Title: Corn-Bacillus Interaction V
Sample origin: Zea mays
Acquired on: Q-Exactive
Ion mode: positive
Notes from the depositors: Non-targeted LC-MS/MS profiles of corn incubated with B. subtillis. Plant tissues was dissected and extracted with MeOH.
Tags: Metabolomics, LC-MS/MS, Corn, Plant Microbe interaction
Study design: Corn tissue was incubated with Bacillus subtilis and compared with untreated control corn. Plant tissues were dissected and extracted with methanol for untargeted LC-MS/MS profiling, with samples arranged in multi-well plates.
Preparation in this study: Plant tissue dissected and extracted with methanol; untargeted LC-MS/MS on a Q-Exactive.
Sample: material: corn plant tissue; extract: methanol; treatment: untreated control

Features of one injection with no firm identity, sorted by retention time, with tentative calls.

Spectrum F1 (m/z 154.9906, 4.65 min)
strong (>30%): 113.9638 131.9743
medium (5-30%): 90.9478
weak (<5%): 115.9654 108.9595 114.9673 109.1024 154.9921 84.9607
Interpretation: Likely inorganic or metal-containing ion.

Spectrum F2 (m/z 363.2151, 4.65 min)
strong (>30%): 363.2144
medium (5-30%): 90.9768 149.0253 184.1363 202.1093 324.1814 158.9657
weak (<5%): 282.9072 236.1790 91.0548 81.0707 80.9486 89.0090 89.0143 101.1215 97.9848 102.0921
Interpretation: Best ion formula, uncertain: C19H32NaO5+. A better scan would help confirm this.

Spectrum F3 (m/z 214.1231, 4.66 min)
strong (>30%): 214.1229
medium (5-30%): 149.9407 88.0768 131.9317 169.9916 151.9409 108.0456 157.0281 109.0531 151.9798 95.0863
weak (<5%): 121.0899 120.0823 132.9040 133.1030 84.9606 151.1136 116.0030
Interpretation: Ion C14H16NO+, likely [M+H]+ of C14H15NO; structure open.

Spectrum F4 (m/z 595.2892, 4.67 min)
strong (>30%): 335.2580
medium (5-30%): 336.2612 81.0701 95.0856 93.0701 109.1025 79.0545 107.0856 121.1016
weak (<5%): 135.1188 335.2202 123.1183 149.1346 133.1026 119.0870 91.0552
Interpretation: Likely the lipid LPI 18:3 (C27H47O12P, [M+H]+).

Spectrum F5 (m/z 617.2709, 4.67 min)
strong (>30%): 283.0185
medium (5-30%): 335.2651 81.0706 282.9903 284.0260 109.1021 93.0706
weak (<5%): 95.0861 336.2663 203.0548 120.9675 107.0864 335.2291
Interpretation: A weak lead: LPI 18:3, C27H47O12P, [M+Na]+.

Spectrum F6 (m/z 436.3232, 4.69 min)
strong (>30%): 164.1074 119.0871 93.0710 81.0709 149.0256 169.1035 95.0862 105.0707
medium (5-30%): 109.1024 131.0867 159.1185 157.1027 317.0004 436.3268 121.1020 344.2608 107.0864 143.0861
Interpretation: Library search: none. No confident formula. Fragments with one fitting formula: 121.1020 C9H13+, 105.0707 C8H9+, 95.0862 C7H11+, 93.0710 C7H9+, 81.0709 C6H9+.

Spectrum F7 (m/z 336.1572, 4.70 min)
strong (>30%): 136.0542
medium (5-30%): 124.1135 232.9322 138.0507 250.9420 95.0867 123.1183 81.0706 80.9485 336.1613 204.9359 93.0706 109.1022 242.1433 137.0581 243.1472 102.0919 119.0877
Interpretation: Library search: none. No confident formula. Fragments with one fitting formula: 109.1022 C8H13+, 102.0919 C5H12NO+, 93.0706 C7H9+, 81.0706 C6H9+.

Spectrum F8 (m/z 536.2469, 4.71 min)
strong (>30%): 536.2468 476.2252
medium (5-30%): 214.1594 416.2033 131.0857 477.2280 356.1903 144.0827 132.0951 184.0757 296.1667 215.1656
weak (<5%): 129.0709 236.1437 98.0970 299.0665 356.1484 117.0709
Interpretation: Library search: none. No confident formula. Precursor loses C2H4O2 to 476.2252. Fragments with one fitting formula: 131.0857 C10H11+, 129.0709 C10H9+, 117.0709 C9H9+, 98.0970 C6H12N+.

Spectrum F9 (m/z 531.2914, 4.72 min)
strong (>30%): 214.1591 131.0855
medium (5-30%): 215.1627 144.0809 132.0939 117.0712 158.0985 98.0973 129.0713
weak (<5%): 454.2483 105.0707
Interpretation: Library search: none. No confident formula. Fragments with one fitting formula: 144.0809 C10H10N+, 131.0855 C10H11+, 98.0973 C6H12N+.

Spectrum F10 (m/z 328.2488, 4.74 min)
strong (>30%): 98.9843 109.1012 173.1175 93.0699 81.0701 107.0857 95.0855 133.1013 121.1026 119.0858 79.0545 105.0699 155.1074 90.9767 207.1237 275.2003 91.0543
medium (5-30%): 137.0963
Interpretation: The ion is C18H34NO4+.

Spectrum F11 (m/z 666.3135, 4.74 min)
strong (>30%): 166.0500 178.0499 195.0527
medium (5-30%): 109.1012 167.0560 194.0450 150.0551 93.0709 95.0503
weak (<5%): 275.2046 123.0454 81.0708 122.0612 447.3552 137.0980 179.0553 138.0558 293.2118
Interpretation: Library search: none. No confident formula. Fragments with one fitting formula: 109.1012 C8H13+, 95.0503 C6H7O+, 93.0709 C7H9+.

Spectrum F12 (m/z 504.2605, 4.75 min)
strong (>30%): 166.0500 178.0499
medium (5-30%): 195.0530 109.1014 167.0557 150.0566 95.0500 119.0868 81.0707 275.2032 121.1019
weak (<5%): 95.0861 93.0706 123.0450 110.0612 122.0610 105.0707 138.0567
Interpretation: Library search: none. No confident formula. Fragments with one fitting formula: 121.1019 C9H13+, 109.1014 C8H13+, 95.0500 C6H7O+, 81.0707 C6H9+.

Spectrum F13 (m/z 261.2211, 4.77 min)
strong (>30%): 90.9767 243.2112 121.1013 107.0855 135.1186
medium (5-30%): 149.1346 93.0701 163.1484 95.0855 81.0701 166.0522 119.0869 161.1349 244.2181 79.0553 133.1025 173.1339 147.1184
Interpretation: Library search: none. No confident formula. Precursor loses H2O to 243.2112. Fragments with one fitting formula: 163.1484 C12H19+, 121.1013 C9H13+, 107.0855 C8H11+, 95.0855 C7H11+, 93.0701 C7H9+.

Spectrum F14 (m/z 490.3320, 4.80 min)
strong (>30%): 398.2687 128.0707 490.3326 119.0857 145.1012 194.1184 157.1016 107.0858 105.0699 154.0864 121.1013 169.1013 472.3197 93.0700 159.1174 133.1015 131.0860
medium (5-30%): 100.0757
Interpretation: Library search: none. Formula candidates: C32H44NO3+ (100% of fragment height); C25H49NO6P+ (100% of fragment height). If right, neutral C32H43NO3, [M+H]+. Precursor loses H2O to 472.3197. Fragments with one fitting formula: 157.1016 C12H13+, 145.1012 C11H13+, 119.0857 C9H11+, 107.0858 C8H11+, 105.0699 C8H9+.

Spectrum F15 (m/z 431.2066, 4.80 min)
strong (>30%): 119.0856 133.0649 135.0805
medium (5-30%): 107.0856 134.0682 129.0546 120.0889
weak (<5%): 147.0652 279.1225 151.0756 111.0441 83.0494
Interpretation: Best ion formula, uncertain: C24H31O7+.

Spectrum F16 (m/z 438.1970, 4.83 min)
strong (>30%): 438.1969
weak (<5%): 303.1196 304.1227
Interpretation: Best ion formula, uncertain: C24H30NaO6+. The selected precursor is its M+1 isotope peak.

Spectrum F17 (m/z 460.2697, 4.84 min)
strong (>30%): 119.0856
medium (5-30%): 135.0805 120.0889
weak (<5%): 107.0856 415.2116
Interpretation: Best ion formula, uncertain: C26H38NO6+. A better scan would help confirm this.

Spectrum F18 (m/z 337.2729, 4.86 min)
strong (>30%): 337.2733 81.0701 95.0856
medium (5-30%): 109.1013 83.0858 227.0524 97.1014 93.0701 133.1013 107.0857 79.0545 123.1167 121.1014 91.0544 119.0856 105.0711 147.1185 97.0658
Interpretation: A weak lead: MG 18:2, C21H38O4, [M+H-H2O]+.

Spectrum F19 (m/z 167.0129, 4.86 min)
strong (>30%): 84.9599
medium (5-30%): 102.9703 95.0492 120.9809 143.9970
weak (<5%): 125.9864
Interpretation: Reads as calcium adduct ion (CaC5H7N2O2+).

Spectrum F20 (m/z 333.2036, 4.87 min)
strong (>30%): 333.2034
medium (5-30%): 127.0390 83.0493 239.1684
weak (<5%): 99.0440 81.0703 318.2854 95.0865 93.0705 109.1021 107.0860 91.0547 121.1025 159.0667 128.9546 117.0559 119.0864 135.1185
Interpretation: Ion C18H30NaO4+, likely [M+Na]+ of C18H30O4; structure open. This ion alone may not settle the call.

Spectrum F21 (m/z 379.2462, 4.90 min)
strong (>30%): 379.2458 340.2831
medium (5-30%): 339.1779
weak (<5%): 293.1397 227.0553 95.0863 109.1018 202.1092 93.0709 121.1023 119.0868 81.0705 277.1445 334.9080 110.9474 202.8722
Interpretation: Best ion formula, uncertain: C20H36NaO5+. This ion alone may not settle the call.

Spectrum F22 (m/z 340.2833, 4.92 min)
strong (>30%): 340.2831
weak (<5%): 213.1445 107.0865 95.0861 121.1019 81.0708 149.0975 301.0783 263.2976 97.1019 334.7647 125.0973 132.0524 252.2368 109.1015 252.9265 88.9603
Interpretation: Best ion formula, uncertain: C18H39NNaO3+. A better scan would help confirm this.

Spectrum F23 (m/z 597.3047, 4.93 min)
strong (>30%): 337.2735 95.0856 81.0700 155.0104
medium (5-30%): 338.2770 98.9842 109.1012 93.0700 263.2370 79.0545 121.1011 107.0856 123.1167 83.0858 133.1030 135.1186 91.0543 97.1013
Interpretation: A weak lead: LPI 18:2, C27H49O12P, [M+H]+.

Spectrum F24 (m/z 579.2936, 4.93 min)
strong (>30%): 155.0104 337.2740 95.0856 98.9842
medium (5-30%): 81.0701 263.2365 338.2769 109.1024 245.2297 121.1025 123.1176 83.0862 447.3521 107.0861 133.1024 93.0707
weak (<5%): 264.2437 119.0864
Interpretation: Best ion formula, uncertain: C27H48O11P+. Class: Glycerophospholipids.

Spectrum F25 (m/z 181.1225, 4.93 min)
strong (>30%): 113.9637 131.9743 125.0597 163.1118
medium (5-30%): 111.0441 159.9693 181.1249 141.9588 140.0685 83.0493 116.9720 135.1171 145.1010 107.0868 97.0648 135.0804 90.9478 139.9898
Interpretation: Ion C11H17O2+, likely [M+H]+ of C11H16O2; structure open. Some main peaks are unassigned, so the spectrum may be mixed.
